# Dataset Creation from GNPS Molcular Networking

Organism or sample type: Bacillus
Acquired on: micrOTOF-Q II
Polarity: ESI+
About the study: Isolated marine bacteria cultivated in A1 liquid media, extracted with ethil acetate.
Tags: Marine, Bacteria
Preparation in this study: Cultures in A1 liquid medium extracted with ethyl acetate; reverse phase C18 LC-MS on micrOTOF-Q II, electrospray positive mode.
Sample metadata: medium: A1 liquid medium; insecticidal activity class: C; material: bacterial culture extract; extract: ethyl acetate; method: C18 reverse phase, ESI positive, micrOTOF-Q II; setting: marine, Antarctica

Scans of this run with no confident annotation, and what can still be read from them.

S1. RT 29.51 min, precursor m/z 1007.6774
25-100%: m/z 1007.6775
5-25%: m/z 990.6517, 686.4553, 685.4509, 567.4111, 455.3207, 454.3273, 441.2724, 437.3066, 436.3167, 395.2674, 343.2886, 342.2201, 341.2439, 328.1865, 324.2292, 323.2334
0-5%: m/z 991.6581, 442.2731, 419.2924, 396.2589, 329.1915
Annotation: Fragments: 990.6517 C51H88N7O12+, 343.2886 C15H35N8O+. Tentatively CCC(C)C1NC(=O)C(CC(C)C)NC(=O)C(CC(=O)O)NC(=O)C(C(C)C)NC(=O)C(CC(C)C)NC(=O)C(CC(C)C)NC(=O)C(CCC(N)=O)NC(=O)CC(CCCCCCCC(C)C)OC1=O or a related isomer (C51H90N8O12, [M+H]+). Class: Peptidomimetics.

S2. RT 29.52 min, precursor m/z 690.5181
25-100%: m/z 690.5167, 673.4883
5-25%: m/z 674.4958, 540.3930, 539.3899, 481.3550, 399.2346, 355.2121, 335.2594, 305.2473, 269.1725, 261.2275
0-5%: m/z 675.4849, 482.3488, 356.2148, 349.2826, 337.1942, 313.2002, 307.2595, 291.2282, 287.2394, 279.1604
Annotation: Peaks explained: 673.4883 C37H69O10+, 355.2121 C19H31O6+, 313.2002 C17H29O5+, 307.2595 C20H35O2+, 305.2473 C20H33O2+, 269.1725 C15H25O4+. Tentative composition C37H72NO10+.

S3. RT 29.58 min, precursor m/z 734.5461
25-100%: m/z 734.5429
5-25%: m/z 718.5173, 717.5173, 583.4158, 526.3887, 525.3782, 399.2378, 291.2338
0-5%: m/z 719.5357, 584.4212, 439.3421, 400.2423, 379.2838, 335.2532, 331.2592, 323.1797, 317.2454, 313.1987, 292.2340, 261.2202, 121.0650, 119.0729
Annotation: Ranked ion formulas (unconfirmed): C45H72N3O5+, score 0.23; C38H76N3O10+, score 0.16; C43H73N3NaO5+, score 0.08. Neutral losses: NH3 to 717.5173.

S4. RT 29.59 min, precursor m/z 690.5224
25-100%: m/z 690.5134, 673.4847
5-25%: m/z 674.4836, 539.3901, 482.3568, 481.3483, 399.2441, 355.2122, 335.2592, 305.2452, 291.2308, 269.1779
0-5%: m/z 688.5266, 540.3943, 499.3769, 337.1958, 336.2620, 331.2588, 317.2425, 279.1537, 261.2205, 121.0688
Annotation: Fragments: 674.4836 C36H68NO10+, 673.4847 C37H69O10+. Tentative composition C37H72NO10+.

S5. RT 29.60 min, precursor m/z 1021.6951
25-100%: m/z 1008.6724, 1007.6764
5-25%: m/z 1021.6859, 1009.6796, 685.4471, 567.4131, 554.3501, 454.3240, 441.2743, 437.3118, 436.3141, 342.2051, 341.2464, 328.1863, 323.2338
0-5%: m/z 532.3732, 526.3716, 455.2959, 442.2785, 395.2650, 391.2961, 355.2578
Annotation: Ion C52H93N8O12+, likely [M+H]+ of C52H92N8O12; structure open.

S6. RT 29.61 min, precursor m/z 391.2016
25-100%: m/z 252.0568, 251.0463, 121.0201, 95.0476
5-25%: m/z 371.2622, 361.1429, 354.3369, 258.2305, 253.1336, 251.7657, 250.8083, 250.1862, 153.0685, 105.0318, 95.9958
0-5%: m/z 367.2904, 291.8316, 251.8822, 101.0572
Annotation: Fragments: 251.0463 C12H12O4P+, 95.0476 C6H7O+. Tentatively Isodecyl diphenyl phosphate, CC(C)CCCCCCCOP(=O)(Oc1ccccc1)Oc1ccccc1 (C22H31O4P, [M+H]+). Class: Organic phosphoric acids and derivatives.
Chance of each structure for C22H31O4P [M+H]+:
- Isodecyl diphenyl phosphate, CC(C)CCCCCCCOP(=O)(Oc1ccccc1)Oc1ccccc1: 0.56
- 3,7-dimethyloctyl diphenyl phosphate, CC(C)CCCC(C)CCOP(=O)(Oc1ccccc1)Oc1ccccc1: 0.11
- decyl diphenyl phosphate, CCCCCCCCCCOP(=O)(Oc1ccccc1)Oc1ccccc1: 0.06
- none of these: 0.27

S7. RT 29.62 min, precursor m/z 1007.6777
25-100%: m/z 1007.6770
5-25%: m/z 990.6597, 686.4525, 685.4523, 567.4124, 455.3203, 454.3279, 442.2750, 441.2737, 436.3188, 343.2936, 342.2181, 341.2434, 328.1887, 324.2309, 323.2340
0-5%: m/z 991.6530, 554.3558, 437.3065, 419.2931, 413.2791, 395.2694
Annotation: Tentatively CCC(C)C1NC(=O)C(CC(C)C)NC(=O)C(CC(=O)O)NC(=O)C(C(C)C)NC(=O)C(CC(C)C)NC(=O)C(CC(C)C)NC(=O)C(CCC(N)=O)NC(=O)CC(CCCCCCCC(C)C)OC1=O or a related isomer (C51H90N8O12, [M+H]+). Class: Peptidomimetics.

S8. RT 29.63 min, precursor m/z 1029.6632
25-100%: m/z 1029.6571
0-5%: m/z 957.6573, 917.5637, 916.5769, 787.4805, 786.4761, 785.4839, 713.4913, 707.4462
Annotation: Tentatively CCC(C)C1NC(=O)C(CC(C)C)NC(=O)C(CC(=O)O)NC(=O)C(C(C)C)NC(=O)C(CC(C)C)NC(=O)C(CC(C)C)NC(=O)C(CCC(N)=O)NC(=O)CC(CCCCCCCC(C)C)OC1=O or a related isomer (C51H90N8O12, [M+Na]+). This ion alone may not settle the call.

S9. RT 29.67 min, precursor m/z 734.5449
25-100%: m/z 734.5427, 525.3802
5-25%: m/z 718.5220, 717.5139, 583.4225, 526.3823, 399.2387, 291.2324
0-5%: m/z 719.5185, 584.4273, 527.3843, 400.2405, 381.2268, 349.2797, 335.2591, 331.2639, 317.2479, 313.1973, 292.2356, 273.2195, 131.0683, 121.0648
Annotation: Ranked ion formulas (unconfirmed): C39H76NO11+, score 0.10. Neutral losses: NH3 to 717.5139.

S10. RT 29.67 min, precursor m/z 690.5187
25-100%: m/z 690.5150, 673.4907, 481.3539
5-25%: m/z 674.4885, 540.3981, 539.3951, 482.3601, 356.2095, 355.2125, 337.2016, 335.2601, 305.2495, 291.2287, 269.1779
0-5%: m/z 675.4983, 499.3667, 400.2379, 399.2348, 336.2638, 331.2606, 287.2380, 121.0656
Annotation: Peaks explained: 674.4885 C36H68NO10+, 673.4907 C37H69O10+, 291.2287 C19H31O2+. Tentative composition C37H72NO10+.

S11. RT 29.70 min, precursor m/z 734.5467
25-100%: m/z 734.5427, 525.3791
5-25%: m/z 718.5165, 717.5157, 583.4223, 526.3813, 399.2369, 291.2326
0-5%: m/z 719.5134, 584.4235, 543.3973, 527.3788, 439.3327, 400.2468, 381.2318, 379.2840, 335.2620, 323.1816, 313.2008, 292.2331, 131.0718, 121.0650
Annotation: Ranked ion formulas (unconfirmed): C43H77NO6P+, score 0.13. Neutral losses: NH3 to 717.5157.

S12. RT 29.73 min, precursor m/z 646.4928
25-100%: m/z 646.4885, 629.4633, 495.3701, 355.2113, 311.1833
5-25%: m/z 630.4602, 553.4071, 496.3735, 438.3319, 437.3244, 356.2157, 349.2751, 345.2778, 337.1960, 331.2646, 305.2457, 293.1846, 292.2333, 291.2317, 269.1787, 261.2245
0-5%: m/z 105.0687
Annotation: Assigned ions: 629.4633 C35H65O9+, 355.2113 C19H31O6+. Tentative composition C35H68NO9+.

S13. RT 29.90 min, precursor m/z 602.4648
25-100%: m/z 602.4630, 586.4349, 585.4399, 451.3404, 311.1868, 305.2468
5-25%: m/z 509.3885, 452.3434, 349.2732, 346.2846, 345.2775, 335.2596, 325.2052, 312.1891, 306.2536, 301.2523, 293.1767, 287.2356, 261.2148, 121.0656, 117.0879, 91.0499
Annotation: Main product ions: 585.4399 C33H61O8+, 305.2468 C20H33O2+. Tentative composition C33H64NO8+.

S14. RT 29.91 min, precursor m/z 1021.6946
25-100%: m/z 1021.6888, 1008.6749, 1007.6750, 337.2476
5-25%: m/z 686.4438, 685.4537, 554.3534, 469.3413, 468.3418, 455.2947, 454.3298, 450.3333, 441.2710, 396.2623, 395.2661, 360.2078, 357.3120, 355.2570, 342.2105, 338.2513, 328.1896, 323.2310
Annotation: Tentative composition C52H93N8O12+.
Chance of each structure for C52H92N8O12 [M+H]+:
- Lichenysin G14, CCC(C)C1NC(=O)C(CC(C)C)NC(=O)C(CC(=O)O)NC(=O)C(C(C)C)NC(=O)C(CC(C)C)NC(=O)C(CC(C)C)NC(=O)C(CCC(N)=O)NC(=O)CC(CCCCCCCCC(C)C)OC1=O: 0.15
- [Val7]lichenysin G15, CCC(C)CCCCCCCCC1CC(=O)NC(CCC(N)=O)C(=O)NC(CC(C)C)C(=O)NC(CC(C)C)C(=O)NC(C(C)C)C(=O)NC(CC(=O)O)C(=O)NC(CC(C)C)C(=O)NC(C(C)C)C(=O)O1: 0.09
- Lichenysin-G5a, CC(C)CCCCCCCCCC1CC(=O)NC(CCC(N)=O)C(=O)NC(CC(C)C)C(=O)NC(CC(C)C)C(=O)NC(C(C)C)C(=O)NC(CC(=O)O)C(=O)NC(CC(C)C)C(=O)NC(C(C)C)C(=O)O1: 0.06
- CCCCCCCCCCCC1CC(=O)NC(CCC(N)=O)C(=O)NC(CC(C)C)C(=O)NC(CC(C)C)C(=O)NC(C(C)C)C(=O)NC(CC(=O)O)C(=O)NC(CC(C)C)C(=O)NC(C(C)CC)C(=O)O1: 0.04
- none of these: 0.66

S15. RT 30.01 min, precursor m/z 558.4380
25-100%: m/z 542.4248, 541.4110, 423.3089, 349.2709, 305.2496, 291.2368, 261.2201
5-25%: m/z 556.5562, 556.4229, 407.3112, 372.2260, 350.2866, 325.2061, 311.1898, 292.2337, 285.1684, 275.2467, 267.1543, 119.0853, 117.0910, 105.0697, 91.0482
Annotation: Neutral losses: NH3 to 541.4110.

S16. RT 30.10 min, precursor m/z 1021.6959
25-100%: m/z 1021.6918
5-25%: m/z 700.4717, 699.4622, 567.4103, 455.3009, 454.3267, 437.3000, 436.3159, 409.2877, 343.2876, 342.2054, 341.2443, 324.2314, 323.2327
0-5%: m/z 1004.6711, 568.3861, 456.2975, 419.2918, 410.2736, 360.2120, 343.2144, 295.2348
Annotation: Neutral losses: NH3 to 1004.6711.

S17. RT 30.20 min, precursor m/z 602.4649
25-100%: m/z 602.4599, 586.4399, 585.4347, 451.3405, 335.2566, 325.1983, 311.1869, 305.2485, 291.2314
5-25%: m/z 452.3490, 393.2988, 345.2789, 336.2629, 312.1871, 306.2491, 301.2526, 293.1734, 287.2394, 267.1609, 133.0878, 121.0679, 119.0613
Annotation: Neutral losses: NH3 to 585.4347.

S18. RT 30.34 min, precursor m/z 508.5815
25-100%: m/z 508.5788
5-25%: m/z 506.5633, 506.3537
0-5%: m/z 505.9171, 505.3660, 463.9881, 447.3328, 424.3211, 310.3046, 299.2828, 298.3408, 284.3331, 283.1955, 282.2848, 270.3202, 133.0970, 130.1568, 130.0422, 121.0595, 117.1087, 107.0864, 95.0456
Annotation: By mass alone: 130.1568 C8H20N+, 107.0864 C8H11+.

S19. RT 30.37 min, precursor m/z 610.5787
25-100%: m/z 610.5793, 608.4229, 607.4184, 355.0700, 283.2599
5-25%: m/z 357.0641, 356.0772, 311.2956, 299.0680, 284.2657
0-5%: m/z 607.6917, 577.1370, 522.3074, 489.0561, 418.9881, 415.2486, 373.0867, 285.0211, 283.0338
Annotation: Tentative composition C38H76NO4+. This scan alone may not settle the call. Much of the strong signal is not assigned to this ion.

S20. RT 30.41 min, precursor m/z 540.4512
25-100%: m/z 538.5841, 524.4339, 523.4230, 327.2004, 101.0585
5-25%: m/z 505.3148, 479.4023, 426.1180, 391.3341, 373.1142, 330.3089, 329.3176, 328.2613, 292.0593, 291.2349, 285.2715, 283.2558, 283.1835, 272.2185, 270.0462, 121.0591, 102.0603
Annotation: Tentatively CCCCCCCCCCCCCCOCCOCCOCCOCCOCCOCCOCCO or a related isomer (C28H58O8, [M+NH4]+). This scan alone may not settle the call.
Chance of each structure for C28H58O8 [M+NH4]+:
- CCCCCCCCCCCCCCOCCOCCOCCOCCOCCOCCOCCO: 0.59
- none of these: 0.41

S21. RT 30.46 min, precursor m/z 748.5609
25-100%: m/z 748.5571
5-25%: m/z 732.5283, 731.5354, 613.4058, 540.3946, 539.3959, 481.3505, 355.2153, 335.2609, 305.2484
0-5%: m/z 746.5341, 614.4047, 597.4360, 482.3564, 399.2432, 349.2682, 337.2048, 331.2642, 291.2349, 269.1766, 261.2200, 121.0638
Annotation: Neutral losses: NH3 to 731.5354.

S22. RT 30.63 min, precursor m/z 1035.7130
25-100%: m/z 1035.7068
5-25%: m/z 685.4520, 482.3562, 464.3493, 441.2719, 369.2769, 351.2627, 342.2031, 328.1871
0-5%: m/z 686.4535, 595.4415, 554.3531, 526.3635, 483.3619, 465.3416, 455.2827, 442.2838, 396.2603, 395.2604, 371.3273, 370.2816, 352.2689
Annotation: Tentatively Lichenysin G15, CCC(C)C1NC(=O)C(CC(C)C)NC(=O)C(CC(=O)O)NC(=O)C(C(C)C)NC(=O)C(CC(C)C)NC(=O)C(CC(C)C)NC(=O)C(CCC(N)=O)NC(=O)CC(CCCCCCCCCC(C)C)OC1=O or a related isomer (C53H94N8O12, [M+H]+). Class: Peptidomimetics.
